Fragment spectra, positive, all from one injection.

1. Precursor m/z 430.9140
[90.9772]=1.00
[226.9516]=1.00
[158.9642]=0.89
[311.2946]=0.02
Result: Probably not a sample metabolite as such: salt cluster ion, C6H6O12Na7+. Retention 13.1 min.

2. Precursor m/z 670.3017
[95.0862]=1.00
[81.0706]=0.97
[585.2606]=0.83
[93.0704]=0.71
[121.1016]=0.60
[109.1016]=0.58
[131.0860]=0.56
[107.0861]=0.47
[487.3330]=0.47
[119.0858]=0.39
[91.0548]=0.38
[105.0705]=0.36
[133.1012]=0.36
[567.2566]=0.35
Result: Low-mass fragments fit 131.0860 C10H11+, 121.1016 C9H13+, 119.0858 C9H11+, 109.1016 C8H13+, 107.0861 C8H11+, 105.0705 C8H9+, 95.0862 C7H11+, 93.0704 C7H9+, 91.0548 C7H7+, 81.0706 C6H9+. Possible markers: 91.0548 (benzyl or tropylium). Formula: undetermined. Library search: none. Retention 12.1 min.

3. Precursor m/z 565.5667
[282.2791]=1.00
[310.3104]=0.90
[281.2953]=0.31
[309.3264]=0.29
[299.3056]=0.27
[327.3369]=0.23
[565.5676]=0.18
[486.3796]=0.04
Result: The ion is C36H73N2O2+. Retention 12.7 min.

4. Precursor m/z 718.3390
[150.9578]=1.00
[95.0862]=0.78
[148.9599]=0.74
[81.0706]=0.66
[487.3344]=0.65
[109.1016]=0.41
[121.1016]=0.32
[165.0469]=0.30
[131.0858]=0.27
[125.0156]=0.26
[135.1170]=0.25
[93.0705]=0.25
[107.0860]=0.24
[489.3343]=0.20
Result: Low-mass fragments fit 135.1170 C10H15+, 131.0858 C10H11+, 121.1016 C9H13+, 109.1016 C8H13+, 107.0860 C8H11+, 95.0862 C7H11+, 93.0705 C7H9+, 81.0706 C6H9+. Formula: undetermined. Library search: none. Retention 13.0 min.

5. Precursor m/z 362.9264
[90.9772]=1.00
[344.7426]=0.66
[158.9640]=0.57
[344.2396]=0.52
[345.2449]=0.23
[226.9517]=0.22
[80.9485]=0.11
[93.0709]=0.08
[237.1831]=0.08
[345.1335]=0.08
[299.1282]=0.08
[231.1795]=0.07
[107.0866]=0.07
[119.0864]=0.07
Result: Reads as inorganic or metal-containing ion. A better scan would help confirm this. Retention 13.1 min.

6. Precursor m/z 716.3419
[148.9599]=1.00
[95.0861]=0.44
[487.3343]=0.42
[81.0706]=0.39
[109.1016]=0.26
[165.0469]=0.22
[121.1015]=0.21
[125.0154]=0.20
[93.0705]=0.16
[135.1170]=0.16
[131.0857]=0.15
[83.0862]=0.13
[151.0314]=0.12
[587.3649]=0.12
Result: Low-mass fragments fit 135.1170 C10H15+, 131.0857 C10H11+, 121.1015 C9H13+, 109.1016 C8H13+, 95.0861 C7H11+, 93.0705 C7H9+, 83.0862 C6H11+, 81.0706 C6H9+. Formula: undetermined. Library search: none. Retention 13.0 min.

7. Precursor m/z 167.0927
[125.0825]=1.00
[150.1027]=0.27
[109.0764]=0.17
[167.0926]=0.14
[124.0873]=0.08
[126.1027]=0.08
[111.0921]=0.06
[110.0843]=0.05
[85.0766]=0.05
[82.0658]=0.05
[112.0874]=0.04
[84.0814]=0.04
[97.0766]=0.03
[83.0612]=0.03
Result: C7H11N4O+; most likely C7H10N4O as [M+H]+. No structure assigned. Retention 12.9 min.
Fragment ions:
m/z 82.0658 C5H8N+
m/z 85.0766 C4H9N2+
m/z 109.0764 C6H9N2+
m/z 111.0921 C6H11N2+
m/z 112.0874 C5H10N3+
m/z 124.0873 C6H10N3+
m/z 125.0825 C5H9N4+
m/z 167.0926 C7H11N4O+ (precursor)
Possible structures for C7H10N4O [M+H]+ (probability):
CC(=O)Nc1nc(C)nc(C)n1 (in silico): 9%
CC(=O)Nc1nnc(C)c(C)n1 (in silico): 5%
N-(4-amino-2-methylpyrimidin-5-yl)acetamide, CC(=O)Nc1cnc(C)nc1N: 4%
none of these: 82%

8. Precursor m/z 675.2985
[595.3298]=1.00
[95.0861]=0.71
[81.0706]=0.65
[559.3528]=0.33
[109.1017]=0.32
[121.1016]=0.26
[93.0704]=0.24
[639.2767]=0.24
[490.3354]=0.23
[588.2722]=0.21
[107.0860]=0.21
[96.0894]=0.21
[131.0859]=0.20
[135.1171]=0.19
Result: Low-mass fragments fit 135.1171 C10H15+, 131.0859 C10H11+, 121.1016 C9H13+, 109.1017 C8H13+, 107.0860 C8H11+, 95.0861 C7H11+, 93.0704 C7H9+, 81.0706 C6H9+. Formula: undetermined. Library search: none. Retention 12.5 min.

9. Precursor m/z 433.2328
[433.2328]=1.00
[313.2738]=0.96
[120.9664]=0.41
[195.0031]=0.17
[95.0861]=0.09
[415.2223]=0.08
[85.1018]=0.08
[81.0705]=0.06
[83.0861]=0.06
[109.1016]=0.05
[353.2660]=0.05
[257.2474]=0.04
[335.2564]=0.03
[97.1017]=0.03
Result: The ion is C19H39NaO7P+. Retention 13.1 min.

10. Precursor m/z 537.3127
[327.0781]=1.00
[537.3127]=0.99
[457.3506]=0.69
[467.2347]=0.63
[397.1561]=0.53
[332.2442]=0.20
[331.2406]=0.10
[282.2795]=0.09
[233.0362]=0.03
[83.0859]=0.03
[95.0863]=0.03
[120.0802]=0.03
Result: C33H46O4P+; most likely C33H45O4P as [M+H]+. No structure assigned. Retention 12.3 min.

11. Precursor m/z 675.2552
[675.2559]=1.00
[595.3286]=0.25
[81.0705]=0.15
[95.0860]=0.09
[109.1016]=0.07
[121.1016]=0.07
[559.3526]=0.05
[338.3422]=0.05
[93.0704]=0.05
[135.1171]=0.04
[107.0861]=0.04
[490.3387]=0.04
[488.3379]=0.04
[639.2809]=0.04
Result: Mass differences fit HCl to 639.2809. Low-mass fragments fit 135.1171 C10H15+, 121.1016 C9H13+, 109.1016 C8H13+, 107.0861 C8H11+, 95.0860 C7H11+, 93.0704 C7H9+, 81.0705 C6H9+. Formula: undetermined. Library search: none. Retention 12.4 min.

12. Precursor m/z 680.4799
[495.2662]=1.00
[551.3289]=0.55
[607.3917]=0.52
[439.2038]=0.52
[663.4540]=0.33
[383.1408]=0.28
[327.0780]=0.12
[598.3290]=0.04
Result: The ion is C42H67NO4P+. Retention 12.5 min.

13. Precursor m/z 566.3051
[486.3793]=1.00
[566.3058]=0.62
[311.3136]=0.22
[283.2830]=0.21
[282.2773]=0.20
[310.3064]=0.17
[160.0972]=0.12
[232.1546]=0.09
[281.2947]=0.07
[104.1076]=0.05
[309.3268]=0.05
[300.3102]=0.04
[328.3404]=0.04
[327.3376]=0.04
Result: Low-mass fragments fit 160.0972 C7H14NO3+, 104.1076 C5H14NO+. Formula: undetermined. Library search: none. Retention 12.6 min.

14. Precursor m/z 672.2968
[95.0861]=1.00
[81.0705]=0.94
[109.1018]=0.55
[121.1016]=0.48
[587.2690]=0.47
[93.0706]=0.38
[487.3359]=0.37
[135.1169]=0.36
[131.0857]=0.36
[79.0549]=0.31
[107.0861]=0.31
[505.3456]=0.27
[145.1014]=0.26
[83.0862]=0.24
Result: Low-mass fragments fit 135.1169 C10H15+, 131.0857 C10H11+, 121.1016 C9H13+, 109.1018 C8H13+, 107.0861 C8H11+, 95.0861 C7H11+, 93.0706 C7H9+, 83.0862 C6H11+, 81.0705 C6H9+, 79.0549 C6H7+. Formula: undetermined. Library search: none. Retention 12.3 min.

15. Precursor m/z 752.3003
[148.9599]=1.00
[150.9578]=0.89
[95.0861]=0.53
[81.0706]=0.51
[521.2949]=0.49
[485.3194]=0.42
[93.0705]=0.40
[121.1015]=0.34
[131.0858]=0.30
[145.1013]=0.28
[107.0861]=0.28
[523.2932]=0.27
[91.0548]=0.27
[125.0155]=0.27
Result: Low-mass fragments fit 131.0858 C10H11+, 121.1015 C9H13+, 107.0861 C8H11+, 95.0861 C7H11+, 93.0705 C7H9+, 91.0548 C7H7+, 81.0706 C6H9+. Possible markers: 91.0548 (benzyl or tropylium). Formula: undetermined. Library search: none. Retention 12.6 min.

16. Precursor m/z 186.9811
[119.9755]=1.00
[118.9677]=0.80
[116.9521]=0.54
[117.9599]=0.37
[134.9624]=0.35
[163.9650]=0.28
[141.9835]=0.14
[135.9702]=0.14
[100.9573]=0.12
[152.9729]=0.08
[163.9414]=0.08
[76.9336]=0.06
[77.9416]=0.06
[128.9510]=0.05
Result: Reads as inorganic or metal-containing ion. Retention 13.1 min.

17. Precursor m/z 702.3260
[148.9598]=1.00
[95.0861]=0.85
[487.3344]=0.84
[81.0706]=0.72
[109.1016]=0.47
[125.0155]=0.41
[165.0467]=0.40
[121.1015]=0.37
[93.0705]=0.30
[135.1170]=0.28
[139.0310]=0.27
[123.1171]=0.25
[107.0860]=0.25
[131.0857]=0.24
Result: Low-mass fragments fit 135.1170 C10H15+, 131.0857 C10H11+, 123.1171 C9H15+, 121.1015 C9H13+, 109.1016 C8H13+, 107.0860 C8H11+, 95.0861 C7H11+, 93.0705 C7H9+, 81.0706 C6H9+. Formula: undetermined. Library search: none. Retention 12.1 min.

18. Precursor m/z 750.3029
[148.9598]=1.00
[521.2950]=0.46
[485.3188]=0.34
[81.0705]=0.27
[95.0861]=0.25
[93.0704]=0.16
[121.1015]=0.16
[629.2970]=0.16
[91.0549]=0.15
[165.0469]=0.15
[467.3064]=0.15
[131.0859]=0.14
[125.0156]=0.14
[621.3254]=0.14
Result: Low-mass fragments fit 131.0859 C10H11+, 121.1015 C9H13+, 95.0861 C7H11+, 93.0704 C7H9+, 91.0549 C7H7+, 81.0705 C6H9+. Possible markers: 91.0549 (benzyl or tropylium). Formula: undetermined. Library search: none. Retention 12.6 min.

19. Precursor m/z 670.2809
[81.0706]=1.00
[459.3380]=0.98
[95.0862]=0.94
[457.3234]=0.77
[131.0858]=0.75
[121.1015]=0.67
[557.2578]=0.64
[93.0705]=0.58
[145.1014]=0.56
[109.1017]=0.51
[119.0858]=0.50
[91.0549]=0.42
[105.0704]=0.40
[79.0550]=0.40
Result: Low-mass fragments fit 131.0858 C10H11+, 121.1015 C9H13+, 119.0858 C9H11+, 109.1017 C8H13+, 105.0704 C8H9+, 95.0862 C7H11+, 93.0705 C7H9+, 91.0549 C7H7+, 81.0706 C6H9+, 79.0550 C6H7+. Possible markers: 91.0549 (benzyl or tropylium). Formula: undetermined. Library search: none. Retention 12.7 min.

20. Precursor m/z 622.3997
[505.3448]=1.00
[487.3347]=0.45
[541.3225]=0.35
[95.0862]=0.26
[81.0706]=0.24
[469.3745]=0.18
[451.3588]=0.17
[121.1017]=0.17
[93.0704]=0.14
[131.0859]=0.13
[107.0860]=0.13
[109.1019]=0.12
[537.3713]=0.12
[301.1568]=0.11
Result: Low-mass fragments fit 131.0859 C10H11+, 121.1017 C9H13+, 109.1019 C8H13+, 107.0860 C8H11+, 95.0862 C7H11+, 93.0704 C7H9+, 81.0706 C6H9+. Formula: undetermined. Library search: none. Retention 12.6 min.

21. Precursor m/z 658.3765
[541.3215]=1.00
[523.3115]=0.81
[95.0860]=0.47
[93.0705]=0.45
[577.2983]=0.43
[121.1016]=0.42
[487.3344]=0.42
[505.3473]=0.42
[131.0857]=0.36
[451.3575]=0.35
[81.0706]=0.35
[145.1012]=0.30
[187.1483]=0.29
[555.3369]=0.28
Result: Low-mass fragments fit 131.0857 C10H11+, 121.1016 C9H13+, 95.0860 C7H11+, 93.0705 C7H9+, 81.0706 C6H9+. Formula: undetermined. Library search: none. Retention 12.3 min.

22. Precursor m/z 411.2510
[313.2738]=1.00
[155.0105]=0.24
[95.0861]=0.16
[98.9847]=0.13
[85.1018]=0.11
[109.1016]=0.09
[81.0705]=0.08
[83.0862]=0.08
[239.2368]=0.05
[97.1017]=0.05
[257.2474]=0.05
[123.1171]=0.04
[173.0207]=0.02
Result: The ion is C19H40O7P+. Retention 13.1 min.

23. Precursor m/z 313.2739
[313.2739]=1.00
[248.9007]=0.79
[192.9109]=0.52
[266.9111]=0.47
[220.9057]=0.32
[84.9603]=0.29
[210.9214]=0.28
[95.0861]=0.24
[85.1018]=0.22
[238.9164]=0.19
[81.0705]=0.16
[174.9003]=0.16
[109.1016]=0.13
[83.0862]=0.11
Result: Best ion formula, uncertain: C19H37O3+. The call may need more than this one scan. Much of the strong signal is not assigned to this ion. Retention 13.1 min.

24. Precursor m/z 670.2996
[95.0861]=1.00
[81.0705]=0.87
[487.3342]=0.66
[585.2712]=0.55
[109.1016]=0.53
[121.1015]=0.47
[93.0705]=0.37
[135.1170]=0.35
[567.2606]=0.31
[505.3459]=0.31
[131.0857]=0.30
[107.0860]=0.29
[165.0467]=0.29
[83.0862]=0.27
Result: Low-mass fragments fit 135.1170 C10H15+, 131.0857 C10H11+, 121.1015 C9H13+, 109.1016 C8H13+, 107.0860 C8H11+, 95.0861 C7H11+, 93.0705 C7H9+, 83.0862 C6H11+, 81.0705 C6H9+. Tentative formulas, best first: C32H49NO12P+ (score 0.09, explains 95%). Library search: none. Retention 12.5 min.

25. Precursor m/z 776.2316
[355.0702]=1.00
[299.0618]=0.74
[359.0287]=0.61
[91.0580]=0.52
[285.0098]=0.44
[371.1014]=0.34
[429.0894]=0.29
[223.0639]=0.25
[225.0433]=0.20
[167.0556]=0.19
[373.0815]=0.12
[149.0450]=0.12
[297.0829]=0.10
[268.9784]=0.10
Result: Reads as siloxane background ion. Retention 12.4 min.

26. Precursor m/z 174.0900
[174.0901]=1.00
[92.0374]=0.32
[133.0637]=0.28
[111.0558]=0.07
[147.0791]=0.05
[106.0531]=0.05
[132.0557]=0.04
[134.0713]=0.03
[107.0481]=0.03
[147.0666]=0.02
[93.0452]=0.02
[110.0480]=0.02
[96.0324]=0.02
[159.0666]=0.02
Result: Mass differences fit HCN to 147.0791. Low-mass fragments fit 147.0666 C7H7N4+, 132.0557 C7H6N3+. Formula: undetermined. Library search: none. Retention 12.8 min.

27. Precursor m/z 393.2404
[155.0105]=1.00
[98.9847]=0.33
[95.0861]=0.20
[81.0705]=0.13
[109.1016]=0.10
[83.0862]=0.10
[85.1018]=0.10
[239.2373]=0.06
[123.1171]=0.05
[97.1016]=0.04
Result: The ion is C19H38O6P+. Retention 13.1 min.
Fragment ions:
m/z 81.0705 C6H9+
m/z 83.0862 C6H11+
m/z 85.1018 C6H13+
m/z 95.0861 C7H11+
m/z 97.1016 C7H13+
m/z 98.9847 H4O4P+
m/z 109.1016 C8H13+
m/z 123.1171 C9H15+
m/z 155.0105 C3H8O5P+
m/z 239.2373 C16H31O+

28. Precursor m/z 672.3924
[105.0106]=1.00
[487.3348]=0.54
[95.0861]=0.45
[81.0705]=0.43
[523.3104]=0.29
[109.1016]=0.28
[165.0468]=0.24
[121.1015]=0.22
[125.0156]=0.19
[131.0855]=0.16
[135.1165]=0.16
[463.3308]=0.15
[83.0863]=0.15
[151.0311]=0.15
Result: Low-mass fragments fit 121.1015 C9H13+, 109.1016 C8H13+, 95.0861 C7H11+, 83.0863 C6H11+, 81.0705 C6H9+. Formula: undetermined. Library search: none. Retention 13.0 min.

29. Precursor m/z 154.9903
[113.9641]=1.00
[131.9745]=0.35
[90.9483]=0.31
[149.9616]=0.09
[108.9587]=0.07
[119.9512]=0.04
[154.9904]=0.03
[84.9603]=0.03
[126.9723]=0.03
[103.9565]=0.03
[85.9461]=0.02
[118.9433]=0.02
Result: Reads as inorganic or metal-containing ion. Retention 13.1 min.

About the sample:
Source given for the study: environmental samples
Acquired on: Q Exactive
Preparation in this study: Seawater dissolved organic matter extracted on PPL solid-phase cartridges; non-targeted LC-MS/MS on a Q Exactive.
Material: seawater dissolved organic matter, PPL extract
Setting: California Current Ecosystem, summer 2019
Extract: PPL solid-phase extraction
Title: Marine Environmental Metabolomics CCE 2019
